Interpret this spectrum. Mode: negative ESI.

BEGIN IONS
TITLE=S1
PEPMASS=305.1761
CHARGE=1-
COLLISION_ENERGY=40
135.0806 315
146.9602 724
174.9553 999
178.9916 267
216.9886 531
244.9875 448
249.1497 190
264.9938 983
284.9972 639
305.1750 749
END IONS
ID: Ion formula probably C18H25O4-. Much of the strong signal is not assigned to this ion. The spectrum may be mixed. Retention 6.5 min.

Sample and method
Species: Triticum aestivum
Acquired on: Thermo Q Exactive HF-X Orbitrap
Extract: 80% methanol
Strain: Zhengmai 7698
Method: negative polarity, C18
Material: grain
Run details: chromatography: Reversed phase; Thermo Hypersil GOLD C18 (100 x 2.1mm, 1.9um); cultivar: ZM7698
Data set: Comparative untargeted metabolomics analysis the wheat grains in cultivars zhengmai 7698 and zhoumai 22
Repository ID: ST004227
